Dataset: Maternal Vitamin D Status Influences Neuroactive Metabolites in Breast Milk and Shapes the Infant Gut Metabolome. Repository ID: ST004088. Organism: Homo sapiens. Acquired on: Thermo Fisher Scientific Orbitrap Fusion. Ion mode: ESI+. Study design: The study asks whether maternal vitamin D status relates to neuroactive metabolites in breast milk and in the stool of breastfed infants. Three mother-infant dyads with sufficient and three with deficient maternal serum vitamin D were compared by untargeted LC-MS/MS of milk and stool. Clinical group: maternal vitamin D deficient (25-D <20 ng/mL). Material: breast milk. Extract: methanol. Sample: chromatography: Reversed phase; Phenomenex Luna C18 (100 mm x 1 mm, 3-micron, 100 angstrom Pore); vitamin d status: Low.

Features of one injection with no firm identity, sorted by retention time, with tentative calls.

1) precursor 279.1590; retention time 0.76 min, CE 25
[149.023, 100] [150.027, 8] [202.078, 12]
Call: Candidate ion formulas, none certain: C16H23O4+, score 0.45.

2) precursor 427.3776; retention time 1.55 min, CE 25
[71.086, 23](C5H11+) [85.101, 29](C6H13+) [101.060, 22](C5H9O2+) [111.044, 42](C6H7O2+) [122.924, 10] [129.055, 69](C6H9O3+) [147.065, 36](C6H11O4+) [149.045, 11] [167.055, 100] [168.055, 16] [169.052, 8] [202.078, 8] [269.211, 38](C16H29O3+ (loss of C10H22O)) [287.222, 12](C16H31O4+ (loss of C10H20))
Call: Ion C26H51O4+, likely [M+H]+ of C26H50O4; structure open. Likely class: Fatty Acyls.
Ranked candidates for C26H50O4 [M+H]+: bis(8-methylnonyl) hexanedioate, CC(C)CCCCCCCOC(=O)CCCCC(=O)OCCCCCCCC(C)C (0.21); didecyl hexanedioate, CCCCCCCCCCOC(=O)CCCCC(=O)OCCCCCCCCCC (0.05); CC(C)CCCC(C)CCOC(=O)CCCCC(=O)OCCC(C)CCCC(C)C (in silico) (0.04); bis(5-methyl-2-propan-2-ylhexyl) hexanedioate, CC(C)CCC(COC(=O)CCCCC(=O)OCC(CCC(C)C)C(C)C)C(C)C (0.04); bis(2-ethyloctyl) hexanedioate, CCCCCCC(CC)COC(=O)CCCCC(=O)OCC(CC)CCCCCC (0.04); not listed (0.62)

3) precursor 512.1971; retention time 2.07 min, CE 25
[75.044, 6](C3H7O2+) [126.055, 7](C6H8NO2+) [138.055, 43](C7H8NO2+) [144.065, 5](C6H10NO3+) [168.066, 27](C8H10NO3+) [186.076, 30](C8H12NO4+) [202.078, 6] [204.087, 100](C8H14NO5+) [205.090, 9] [366.140, 23](C14H24NO10+ (loss of C6H10O4)) [512.198, 53](precursor)
Call: Tentatively globo-H, CC(=O)NC1C(O)OC(CO)C(O)C1OC1OC(CO)C(O)C(O)C1OC1OC(C)C(O)C(O)C1O or a related isomer (C20H35NO15, [M+H-H2O]+). Likely class: Organooxygen compounds.
Ranked candidates for C20H35NO15 [M+H-H2O]+: globo-H, CC(=O)NC1C(O)OC(CO)C(O)C1OC1OC(CO)C(O)C(O)C1OC1OC(C)C(O)C(O)C1O (0.16); Glycan Le-X Trisaccharide, CC(=O)NC1C(O)OC(CO)C(OC2OC(CO)C(O)C(O)C2O)C1OC1OC(C)C(O)C(O)C1O (0.08); Glycan Le-A Trisaccharide, CC(=O)NC1C(O)OC(CO)C(OC2OC(C)C(O)C(O)C2O)C1OC1OC(CO)C(O)C(O)C1O (0.06); not listed (0.70)

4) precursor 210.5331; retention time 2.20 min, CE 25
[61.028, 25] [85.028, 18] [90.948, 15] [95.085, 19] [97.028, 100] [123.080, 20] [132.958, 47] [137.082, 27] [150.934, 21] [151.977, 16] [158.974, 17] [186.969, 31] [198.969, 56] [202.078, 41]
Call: Not annotated.

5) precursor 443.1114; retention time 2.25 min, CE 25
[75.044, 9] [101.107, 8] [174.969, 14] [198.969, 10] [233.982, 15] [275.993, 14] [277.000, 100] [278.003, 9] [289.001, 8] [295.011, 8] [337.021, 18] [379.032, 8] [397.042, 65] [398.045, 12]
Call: Small ions: 101.107 C5H13N2+, 75.044 C3H7O2+. The spectrum may be mixed.

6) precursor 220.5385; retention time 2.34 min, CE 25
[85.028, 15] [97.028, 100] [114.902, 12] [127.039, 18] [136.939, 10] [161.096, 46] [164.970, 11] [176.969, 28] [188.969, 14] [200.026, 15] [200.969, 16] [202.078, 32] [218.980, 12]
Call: Not annotated.

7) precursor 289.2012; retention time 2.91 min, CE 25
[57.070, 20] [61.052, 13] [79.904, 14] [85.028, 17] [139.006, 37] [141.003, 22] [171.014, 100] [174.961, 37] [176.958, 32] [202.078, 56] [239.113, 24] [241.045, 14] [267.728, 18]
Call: Small ions: 85.028 C4H5O2+, 57.070 C4H9+.

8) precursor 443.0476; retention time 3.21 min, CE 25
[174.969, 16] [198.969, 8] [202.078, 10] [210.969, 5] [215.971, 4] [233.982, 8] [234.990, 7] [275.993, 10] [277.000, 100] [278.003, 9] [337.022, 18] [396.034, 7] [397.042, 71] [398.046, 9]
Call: Precursor loses CH2O2 to 397.042.

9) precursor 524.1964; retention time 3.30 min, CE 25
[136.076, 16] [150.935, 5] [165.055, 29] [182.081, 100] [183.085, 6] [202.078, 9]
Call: Small ions: 136.076 C8H10NO+.

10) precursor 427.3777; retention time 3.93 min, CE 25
[71.086, 28](C5H11+) [85.101, 44](C6H13+) [101.060, 28](C5H9O2+) [111.044, 44](C6H7O2+) [129.055, 79](C6H9O3+) [147.065, 48](C6H11O4+) [149.045, 14] [167.055, 100] [168.055, 15] [202.078, 8] [269.211, 55](C16H29O3+ (loss of C10H22O)) [287.222, 14](C16H31O4+ (loss of C10H20)) [404.344, 7] [427.377, 8](precursor)
Call: Ion C26H51O4+, likely [M+H]+ of C26H50O4; structure open.
Ranked candidates for C26H50O4 [M+H]+: bis(8-methylnonyl) hexanedioate, CC(C)CCCCCCCOC(=O)CCCCC(=O)OCCCCCCCC(C)C (0.21); didecyl hexanedioate, CCCCCCCCCCOC(=O)CCCCC(=O)OCCCCCCCCCC (0.05); CC(C)CCCC(C)CCOC(=O)CCCCC(=O)OCCC(C)CCCC(C)C (in silico) (0.04); bis(5-methyl-2-propan-2-ylhexyl) hexanedioate, CC(C)CCC(COC(=O)CCCCC(=O)OCC(CCC(C)C)C(C)C)C(C)C (0.04); bis(2-ethyloctyl) hexanedioate, CCCCCCC(CC)COC(=O)CCCCC(=O)OCC(CC)CCCCCC (0.04); not listed (0.62)

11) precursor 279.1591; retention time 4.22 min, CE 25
[57.070, 4](C4H9+) [149.023, 100](C8H5O3+ (loss of C8H18O)) [150.027, 6] [150.930, 5] [202.078, 14]
Call: Tentatively Dibutyl phthalate, CCCCOC(=O)c1ccccc1C(=O)OCCCC or a related isomer (C16H22O4, [M+H]+). Likely class: Benzene and substituted derivatives.
Ranked candidates for C16H22O4 [M+H]+: Dibutyl phthalate, CCCCOC(=O)c1ccccc1C(=O)OCCCC (0.56); Diisobutyl phthalate, CC(C)COC(=O)c1ccccc1C(=O)OCC(C)C (0.13); MEHP, CCCCC(CC)COC(=O)c1ccccc1C(=O)O (0.04); Octyl hydrogen phthalate, CCCCCCCCOC(=O)c1ccccc1C(=O)O (0.04); not listed (0.23)

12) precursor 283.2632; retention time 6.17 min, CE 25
[57.070, 26](C4H9+) [69.070, 21](C5H9+) [81.070, 23](C6H9+) [95.086, 32](C7H11+ (loss of C11H24O2)) [97.101, 18](C7H13+ (loss of C11H22O2)) [109.101, 26](C8H13+ (loss of C10H22O2)) [135.117, 16](C10H15+ (loss of C8H20O2)) [150.932, 15] [150.938, 14] [150.962, 16] [152.056, 36] [202.078, 46] [247.242, 22](C18H31+ (loss of 2 H2O)) [283.263, 100](precursor)
Call: Tentative composition C18H35O2+.

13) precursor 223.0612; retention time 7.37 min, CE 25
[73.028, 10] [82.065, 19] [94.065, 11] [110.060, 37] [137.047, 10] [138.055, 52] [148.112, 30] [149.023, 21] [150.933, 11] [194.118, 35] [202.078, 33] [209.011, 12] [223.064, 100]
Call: Small ions: 73.028 C3H5O2+.

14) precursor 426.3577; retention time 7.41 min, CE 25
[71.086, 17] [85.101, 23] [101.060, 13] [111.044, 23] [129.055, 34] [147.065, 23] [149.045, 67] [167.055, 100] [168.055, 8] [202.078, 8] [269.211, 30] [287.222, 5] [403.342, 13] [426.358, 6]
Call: Reads as siloxane background ion.

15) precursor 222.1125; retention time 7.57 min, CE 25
[67.054, 13](C5H7+ (loss of C7H9NO3)) [82.065, 36](C5H8N+ (loss of C7H8O3)) [94.065, 30](C6H8N+ (loss of C6H8O3)) [108.044, 14](C6H6NO+ (loss of C6H10O2)) [110.060, 80](C6H8NO+ (loss of C6H8O2)) [113.060, 22](C6H9O2+ (loss of C6H7NO)) [138.055, 100](C7H8NO2+ (loss of C5H8O)) [148.112, 57](C10H14N+ (loss of C2H2O3)) [150.935, 20] [156.117, 12] [161.096, 18](C11H13O+ (loss of CH3NO2)) [194.118, 83](C11H16NO2+ (loss of CO)) [202.078, 38] [222.112, 16](precursor)
Call: Ion C12H16NO3+, likely [M+H]+ of C12H15NO3; structure open.
Ranked candidates for C12H15NO3 [M+H]+: CCC(C)C1C(=O)OCc2ccc(C=O)n21 (0.23); Cc1ccc(C=O)n1C1C(=O)OC(C)C1C (in silico) (0.03); not listed (0.74)

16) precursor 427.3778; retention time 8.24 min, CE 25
[71.086, 29](C5H11+) [85.101, 46](C6H13+) [101.060, 29](C5H9O2+) [111.044, 47](C6H7O2+) [129.055, 84](C6H9O3+) [147.065, 60](C6H11O4+) [149.045, 13] [167.055, 100] [168.055, 12] [202.078, 9] [269.211, 59](C16H29O3+ (loss of C10H22O)) [270.214, 7] [287.222, 13](C16H31O4+ (loss of C10H20)) [405.322, 8]
Call: Ion C26H51O4+, likely [M+H]+ of C26H50O4; structure open. Likely class: Fatty Acyls.
Ranked candidates for C26H50O4 [M+H]+: bis(8-methylnonyl) hexanedioate, CC(C)CCCCCCCOC(=O)CCCCC(=O)OCCCCCCCC(C)C (0.21); didecyl hexanedioate, CCCCCCCCCCOC(=O)CCCCC(=O)OCCCCCCCCCC (0.05); CC(C)CCCC(C)CCOC(=O)CCCCC(=O)OCCC(C)CCCC(C)C (in silico) (0.04); bis(5-methyl-2-propan-2-ylhexyl) hexanedioate, CC(C)CCC(COC(=O)CCCCC(=O)OCC(CCC(C)C)C(C)C)C(C)C (0.04); bis(2-ethyloctyl) hexanedioate, CCCCCCC(CC)COC(=O)CCCCC(=O)OCC(CC)CCCCCC (0.04); not listed (0.62)

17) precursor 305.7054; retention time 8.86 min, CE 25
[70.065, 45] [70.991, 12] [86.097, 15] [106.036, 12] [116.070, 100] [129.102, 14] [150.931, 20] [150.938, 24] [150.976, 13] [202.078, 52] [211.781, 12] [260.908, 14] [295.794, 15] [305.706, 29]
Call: Small ions: 86.097 C5H12N+, 70.065 C4H8N+.

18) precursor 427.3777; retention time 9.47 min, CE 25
[71.086, 42](C5H11+) [85.101, 55](C6H13+) [101.060, 37](C5H9O2+) [111.044, 58](C6H7O2+) [129.055, 88](C6H9O3+) [147.065, 62](C6H11O4+) [149.045, 10] [167.055, 100] [168.055, 16] [202.078, 10] [269.211, 67](C16H29O3+ (loss of C10H22O)) [270.215, 10] [287.222, 13](C16H31O4+ (loss of C10H20)) [427.378, 10](precursor)
Call: Ion C26H51O4+, likely [M+H]+ of C26H50O4; structure open. Likely class: Fatty Acyls.
Ranked candidates for C26H50O4 [M+H]+: bis(8-methylnonyl) hexanedioate, CC(C)CCCCCCCOC(=O)CCCCC(=O)OCCCCCCCC(C)C (0.21); didecyl hexanedioate, CCCCCCCCCCOC(=O)CCCCC(=O)OCCCCCCCCCC (0.05); CC(C)CCCC(C)CCOC(=O)CCCCC(=O)OCCC(C)CCCC(C)C (in silico) (0.04); bis(5-methyl-2-propan-2-ylhexyl) hexanedioate, CC(C)CCC(COC(=O)CCCCC(=O)OCC(CCC(C)C)C(C)C)C(C)C (0.04); bis(2-ethyloctyl) hexanedioate, CCCCCCC(CC)COC(=O)CCCCC(=O)OCC(CC)CCCCCC (0.04); not listed (0.62)

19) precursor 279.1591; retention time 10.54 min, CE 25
[149.023, 100](C8H5O3+ (loss of C8H18O)) [150.027, 5] [202.078, 13]
Call: Ion C16H23O4+, likely [M+H]+ of C16H22O4; structure open. Likely class: Benzene and substituted derivatives.
Ranked candidates for C16H22O4 [M+H]+: Dibutyl phthalate, CCCCOC(=O)c1ccccc1C(=O)OCCCC (0.30); Diisobutyl phthalate, CC(C)COC(=O)c1ccccc1C(=O)OCC(C)C (0.06); Octyl hydrogen phthalate, CCCCCCCCOC(=O)c1ccccc1C(=O)O (0.04); not listed (0.60)

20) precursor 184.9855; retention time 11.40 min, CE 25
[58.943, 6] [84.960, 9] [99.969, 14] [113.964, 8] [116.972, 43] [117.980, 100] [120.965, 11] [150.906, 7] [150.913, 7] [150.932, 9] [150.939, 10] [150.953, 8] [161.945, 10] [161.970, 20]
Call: Reads as inorganic or metal-containing ion. The spectrum may be mixed.

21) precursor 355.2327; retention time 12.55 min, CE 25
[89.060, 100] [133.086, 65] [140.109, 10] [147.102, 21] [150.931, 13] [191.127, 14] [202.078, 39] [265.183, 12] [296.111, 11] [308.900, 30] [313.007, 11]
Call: Small ions: 147.102 C7H15O3+, 133.086 C6H13O3+, 89.060 C4H9O2+.

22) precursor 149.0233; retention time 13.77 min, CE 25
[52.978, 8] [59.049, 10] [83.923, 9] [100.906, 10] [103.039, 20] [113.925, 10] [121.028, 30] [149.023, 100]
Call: Tentative composition C8H5O3+.

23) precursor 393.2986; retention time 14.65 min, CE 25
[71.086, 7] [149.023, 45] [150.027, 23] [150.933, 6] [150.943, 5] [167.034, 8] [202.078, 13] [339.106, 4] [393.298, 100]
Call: Composition C22H42NaO4+; not identified further. This ion alone may not settle the call.

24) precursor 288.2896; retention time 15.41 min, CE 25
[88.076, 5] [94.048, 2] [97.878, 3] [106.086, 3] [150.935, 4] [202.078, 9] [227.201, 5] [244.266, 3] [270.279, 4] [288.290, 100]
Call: Composition C17H38NO2+; not identified further.

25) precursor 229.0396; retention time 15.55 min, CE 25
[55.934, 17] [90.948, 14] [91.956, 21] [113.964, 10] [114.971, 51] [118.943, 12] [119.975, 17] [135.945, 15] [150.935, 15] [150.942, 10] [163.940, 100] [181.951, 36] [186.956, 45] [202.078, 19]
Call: Reads as inorganic or metal-containing ion.

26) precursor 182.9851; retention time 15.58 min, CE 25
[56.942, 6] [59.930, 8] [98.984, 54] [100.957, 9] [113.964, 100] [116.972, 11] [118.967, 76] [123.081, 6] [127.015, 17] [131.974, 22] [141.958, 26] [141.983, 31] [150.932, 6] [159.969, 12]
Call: Reads as inorganic or metal-containing ion.

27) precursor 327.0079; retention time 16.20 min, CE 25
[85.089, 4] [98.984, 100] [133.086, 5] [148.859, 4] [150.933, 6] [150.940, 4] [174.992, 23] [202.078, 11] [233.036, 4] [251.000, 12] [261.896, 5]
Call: Tentative composition C9H19Cl3O4P+.
Ranked candidates for C9H18Cl3O4P [M+H]+: Tris(2-chloropropyl) phosphate, CC(Cl)COP(=O)(OCC(C)Cl)OCC(C)Cl (0.19); Tris(1-chloro-2-propyl)phosphate, CC(CCl)OP(=O)(OC(C)CCl)OC(C)CCl (0.17); bis(1-chloropropan-2-yl) 2-chloropropyl phosphate, CC(Cl)COP(=O)(OC(C)CCl)OC(C)CCl (0.06); 1-chloropropan-2-yl bis(2-chloropropyl) phosphate, CC(Cl)COP(=O)(OCC(C)Cl)OC(C)CCl (0.04); Tris(3-chloropropyl) phosphate, O=P(OCCCCl)(OCCCCl)OCCCCl (0.04); not listed (0.50)

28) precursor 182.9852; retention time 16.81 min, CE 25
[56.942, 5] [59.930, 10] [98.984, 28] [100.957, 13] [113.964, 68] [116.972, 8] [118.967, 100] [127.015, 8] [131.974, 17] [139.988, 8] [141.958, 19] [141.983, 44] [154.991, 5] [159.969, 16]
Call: Reads as inorganic or metal-containing ion.

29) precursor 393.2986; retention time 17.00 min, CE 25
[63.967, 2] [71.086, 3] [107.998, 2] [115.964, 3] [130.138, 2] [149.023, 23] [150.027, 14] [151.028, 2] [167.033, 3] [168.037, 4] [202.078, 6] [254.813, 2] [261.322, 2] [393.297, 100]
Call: Tentative composition C22H42NaO4+. This ion alone may not settle the call.
